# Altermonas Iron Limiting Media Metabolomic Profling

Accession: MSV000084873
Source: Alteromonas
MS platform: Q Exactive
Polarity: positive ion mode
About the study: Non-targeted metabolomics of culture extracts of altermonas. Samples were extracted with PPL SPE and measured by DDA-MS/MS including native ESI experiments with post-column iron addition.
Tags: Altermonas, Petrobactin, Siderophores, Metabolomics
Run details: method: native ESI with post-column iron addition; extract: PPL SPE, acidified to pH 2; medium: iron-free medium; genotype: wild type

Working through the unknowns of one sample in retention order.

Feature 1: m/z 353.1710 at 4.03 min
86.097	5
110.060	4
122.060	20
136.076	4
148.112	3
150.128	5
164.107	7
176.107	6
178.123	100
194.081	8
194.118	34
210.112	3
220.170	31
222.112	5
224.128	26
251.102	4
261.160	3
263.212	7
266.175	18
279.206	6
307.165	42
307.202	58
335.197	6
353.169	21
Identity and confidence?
Ion formula C17H25N2O6+; adduct and structure open. This scan alone may not settle the call.
Peak assignments: 86.097: C5H12N+; 110.060: C6H8NO+; 122.060: C7H8NO+; 136.076: C8H10NO+; 150.128: C10H16N+; 164.107: C10H14NO+ loss of C7H11NO5; 176.107: C11H14NO+ loss of C6H11NO5; 178.123: C11H16NO+ loss of C6H9NO5; 194.081: C10H12NO3+ loss of C7H13NO3; 194.118: C11H16NO2+ loss of C6H9NO4; 220.170: C14H22NO+ loss of C3H3NO5; 222.112: C12H16NO3+ loss of C5H9NO3; 224.128: C12H18NO3+ loss of C5H7NO3; 251.102: C12H15N2O4+ loss of C5H10O2; 266.175: C15H24NO3+ loss of C2HNO3; 307.165: C16H23N2O4+ loss of CH2O2; 353.169: precursor

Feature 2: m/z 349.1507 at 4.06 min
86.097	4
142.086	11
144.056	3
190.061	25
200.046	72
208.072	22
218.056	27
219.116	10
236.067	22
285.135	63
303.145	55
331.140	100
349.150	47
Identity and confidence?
Tentative composition C16H21N4O5+.
Peak assignments: 142.086: C7H12NO2+; 190.061: C9H8N3O2+ loss of C7H13NO3; 200.046: C10H6N3O2+ loss of C6H15NO3; 208.072: C9H10N3O3+ loss of C7H11NO2; 218.056: C10H8N3O3+ loss of C6H13NO2; 236.067: C10H10N3O4+ loss of C6H11NO; 285.135: C15H17N4O2+ loss of CH2O2 + H2O; 303.145: C15H19N4O3+ loss of CH2O2; 331.140: C16H19N4O4+ loss of H2O; 349.150: precursor

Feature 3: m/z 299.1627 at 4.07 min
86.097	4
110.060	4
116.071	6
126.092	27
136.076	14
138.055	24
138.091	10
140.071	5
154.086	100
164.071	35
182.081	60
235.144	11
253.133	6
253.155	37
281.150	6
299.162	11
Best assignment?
Low-mass fragments fit 138.091 C8H12NO+, 136.076 C8H10NO+, 126.092 C7H12NO+.

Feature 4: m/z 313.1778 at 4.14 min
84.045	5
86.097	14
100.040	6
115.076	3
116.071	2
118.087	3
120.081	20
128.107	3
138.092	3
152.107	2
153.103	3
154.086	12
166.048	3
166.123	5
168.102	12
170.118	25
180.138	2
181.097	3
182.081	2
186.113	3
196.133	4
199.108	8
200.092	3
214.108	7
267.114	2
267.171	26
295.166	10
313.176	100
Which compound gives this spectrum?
Tentative composition C15H25N2O5+.
Peak assignments: 84.045: C4H6NO+; 86.097: C5H12N+; 100.040: C4H6NO2+; 115.076: C6H11O2+ loss of C9H14N2O3; 116.071: C5H10NO2+ loss of C10H15NO3; 118.087: C5H12NO2+ loss of C10H13NO3; 120.081: C8H10N+ loss of C7H15NO5; 128.107: C7H14NO+ loss of C8H11NO4; 138.092: C8H12NO+ loss of C7H13NO4; 152.107: C9H14NO+ loss of C6H11NO4; 153.103: C8H13N2O+ loss of C7H12O4; 154.086: C8H12NO2+ loss of C7H13NO3; 166.123: C10H16NO+ loss of C5H9NO4; 168.102: C9H14NO2+ loss of C6H11NO3; 170.118: C9H16NO2+ loss of C6H9NO3; 180.138: C11H18NO+ loss of C4H7NO4; 181.097: C9H13N2O2+ loss of C6H12O3; 182.081: C9H12NO3+ loss of C6H13NO2; 186.113: C9H16NO3+ loss of C6H9NO2; 196.133: C11H18NO2+ loss of C4H7NO3; 199.108: C9H15N2O3+ loss of C6H10O2; 200.092: C9H14NO4+ loss of C6H11NO; 214.108: C10H16NO4+ loss of C5H9NO; 267.171: C14H23N2O3+ loss of CH2O2; 295.166: C15H23N2O4+ loss of H2O; 313.176: precursor

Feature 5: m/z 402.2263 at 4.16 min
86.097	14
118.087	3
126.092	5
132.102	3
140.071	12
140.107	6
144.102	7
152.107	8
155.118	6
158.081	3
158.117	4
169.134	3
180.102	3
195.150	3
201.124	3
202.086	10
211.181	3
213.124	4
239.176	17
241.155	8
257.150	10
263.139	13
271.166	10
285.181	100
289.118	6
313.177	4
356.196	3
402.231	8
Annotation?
Low-mass fragments fit 155.118 C8H15N2O+, 152.107 C9H14NO+, 144.102 C7H14NO2+, 140.107 C8H14NO+, 140.071 C7H10NO2+, 86.097 C5H12N+.

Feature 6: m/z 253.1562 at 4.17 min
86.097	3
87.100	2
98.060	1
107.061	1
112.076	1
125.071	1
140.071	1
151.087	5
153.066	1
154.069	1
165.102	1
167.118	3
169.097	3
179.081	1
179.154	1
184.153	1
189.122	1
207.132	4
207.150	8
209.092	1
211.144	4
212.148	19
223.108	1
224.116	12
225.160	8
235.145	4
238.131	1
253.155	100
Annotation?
Tentative composition C13H21N2O3+.
Peak assignments: 86.097: C5H12N+ loss of C8H9NO3; 98.060: C5H8NO+ loss of C8H13NO2; 112.076: C6H10NO+ loss of C7H11NO2; 125.071: C6H9N2O+ loss of C7H12O2; 140.071: C7H10NO2+ loss of C6H11NO; 151.087: C8H11N2O+ loss of C5H10O2; 153.066: C7H9N2O2+ loss of C6H12O; 165.102: C9H13N2O+ loss of C4H8O2; 167.118: C9H15N2O+ loss of C4H6O2; 169.097: C8H13N2O2+ loss of C5H8O; 179.081: C9H11N2O2+ loss of C4H10O; 179.154: C11H19N2+ loss of C2H2O3; 207.150: C12H19N2O+ loss of CH2O2; 211.144: C11H19N2O2+ loss of C2H2O; 224.116: C11H16N2O3+•; 225.160: C12H21N2O2+ loss of CO; 235.145: C13H19N2O2+ loss of H2O; 253.155: precursor

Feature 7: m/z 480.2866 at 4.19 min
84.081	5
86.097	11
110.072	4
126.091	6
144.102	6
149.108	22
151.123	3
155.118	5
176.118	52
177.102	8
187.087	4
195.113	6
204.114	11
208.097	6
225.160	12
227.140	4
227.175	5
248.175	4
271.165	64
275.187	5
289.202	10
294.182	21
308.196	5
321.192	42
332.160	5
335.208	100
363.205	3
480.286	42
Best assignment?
Candidate ion formulas, none certain: C28H38N3O4+ (93% of fragment height). Low-mass fragments fit 149.108 C9H13N2+, 144.102 C7H14NO2+, 126.091 C7H12NO+, 86.097 C5H12N+.

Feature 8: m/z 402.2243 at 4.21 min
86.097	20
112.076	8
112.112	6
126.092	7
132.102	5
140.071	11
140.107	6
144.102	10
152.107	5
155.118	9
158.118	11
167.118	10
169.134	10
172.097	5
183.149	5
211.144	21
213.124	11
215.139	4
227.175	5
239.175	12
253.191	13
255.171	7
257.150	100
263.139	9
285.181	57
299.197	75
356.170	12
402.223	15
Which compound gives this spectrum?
Candidate ion formulas, none certain: C18H32N3O7+ (96% of fragment height). Low-mass fragments fit 158.118 C8H16NO2+, 144.102 C7H14NO2+, 140.107 C8H14NO+, 140.071 C7H10NO2+, 132.102 C6H14NO2+, 126.092 C7H12NO+, 112.112 C7H14N+, 112.076 C6H10NO+, 86.097 C5H12N+.

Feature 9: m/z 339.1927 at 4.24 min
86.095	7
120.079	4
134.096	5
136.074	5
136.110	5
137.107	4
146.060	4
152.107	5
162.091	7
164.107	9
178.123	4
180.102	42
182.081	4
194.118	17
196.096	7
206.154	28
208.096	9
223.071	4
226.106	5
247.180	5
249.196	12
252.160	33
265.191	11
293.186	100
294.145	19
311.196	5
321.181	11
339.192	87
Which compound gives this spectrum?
Ion C17H27N2O5+, likely [M+H]+ of C17H26N2O5; structure open. Class: Carboxylic acids and derivatives.
Peak assignments: 134.096: C9H12N+; 152.107: C9H14NO+ loss of C8H13NO4; 162.091: C10H12NO+ loss of C7H15NO4; 164.107: C10H14NO+ loss of C7H13NO4; 178.123: C11H16NO+ loss of C6H11NO4; 180.102: C10H14NO2+ loss of C7H13NO3; 182.081: C9H12NO3+ loss of C8H15NO2; 194.118: C11H16NO2+ loss of C6H11NO3; 206.154: C13H20NO+ loss of C4H7NO4; 208.096: C11H14NO3+ loss of C6H13NO2; 247.180: C15H23N2O+ loss of C2H4O4; 249.196: C15H25N2O+ loss of C2H2O4; 252.160: C14H22NO3+ loss of C3H5NO2; 265.191: C15H25N2O2+ loss of C2H2O3; 293.186: C16H25N2O3+ loss of CH2O2; 311.196: C16H27N2O4+ loss of CO; 321.181: C17H25N2O4+ loss of H2O; 339.192: precursor

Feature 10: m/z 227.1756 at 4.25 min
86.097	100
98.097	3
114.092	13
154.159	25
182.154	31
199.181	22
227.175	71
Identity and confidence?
Tentatively Cyclo(L-leucyl-leucyl), CC(C)CC1NC(=O)C(CC(C)C)NC1=O or a related isomer (C12H22N2O2, [M+H]+).
Structure candidates for C12H22N2O2 [M+H]+, most likely first: Cyclo(L-leucyl-leucyl), CC(C)CC1NC(=O)C(CC(C)C)NC1=O 0.50; Cyclo-(Leu-Ile), CCC(C)C1N=C(O)C(CC(C)C)N=C1O 0.04; none of these 0.46
Peak assignments: 86.097: C5H12N+ loss of C7H11NO2; 114.092: C6H12NO+ loss of C6H11NO; 154.159: C10H20N+ loss of C2H3NO2; 182.154: C11H20NO+ loss of CH3NO; 199.181: C11H23N2O+ loss of CO; 227.175: precursor

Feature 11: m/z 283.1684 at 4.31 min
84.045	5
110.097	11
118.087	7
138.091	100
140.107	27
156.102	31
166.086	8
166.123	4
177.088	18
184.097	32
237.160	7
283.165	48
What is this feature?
Low-mass fragments fit 118.087 C5H12NO2+, 110.097 C7H12N+.

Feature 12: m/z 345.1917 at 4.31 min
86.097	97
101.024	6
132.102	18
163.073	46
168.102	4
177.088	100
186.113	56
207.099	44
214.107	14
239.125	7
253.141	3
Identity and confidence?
Low-mass fragments fit 132.102 C6H14NO2+, 101.024 C4H5O3+, 86.097 C5H12N+.

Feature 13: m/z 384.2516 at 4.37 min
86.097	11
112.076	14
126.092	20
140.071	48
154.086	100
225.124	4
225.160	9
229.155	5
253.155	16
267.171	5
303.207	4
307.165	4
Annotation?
Tentative composition C19H34N3O5+. This scan alone may not settle the call.
Peak assignments: 86.097: C5H12N+; 112.076: C6H10NO+; 126.092: C7H12NO+; 140.071: C7H10NO2+; 154.086: C8H12NO2+; 225.160: C12H21N2O2+ loss of C7H13NO3; 229.155: C11H21N2O3+ loss of C8H13NO2; 253.155: C13H21N2O3+ loss of C6H13NO2; 267.171: C14H23N2O3+ loss of C5H11NO2; 307.165: C16H23N2O4+ loss of C3H11NO

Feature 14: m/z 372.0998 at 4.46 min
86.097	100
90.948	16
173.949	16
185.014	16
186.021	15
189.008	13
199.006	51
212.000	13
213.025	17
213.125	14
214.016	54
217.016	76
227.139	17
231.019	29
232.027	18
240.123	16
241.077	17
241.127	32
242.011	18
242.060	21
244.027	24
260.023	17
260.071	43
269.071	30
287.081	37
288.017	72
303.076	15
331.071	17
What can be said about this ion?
Probably not a sample metabolite as such: iron adduct ion, FeC14H24N2O6+.

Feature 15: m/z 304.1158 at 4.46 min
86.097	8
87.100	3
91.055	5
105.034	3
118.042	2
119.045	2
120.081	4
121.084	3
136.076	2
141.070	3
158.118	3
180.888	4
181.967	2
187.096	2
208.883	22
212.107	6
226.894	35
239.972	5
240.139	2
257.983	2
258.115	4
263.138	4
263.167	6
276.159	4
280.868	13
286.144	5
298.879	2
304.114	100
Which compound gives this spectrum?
Ion formula C14H19NNaO5+; adduct and structure open. Another ion of the same compound would help confirm this.
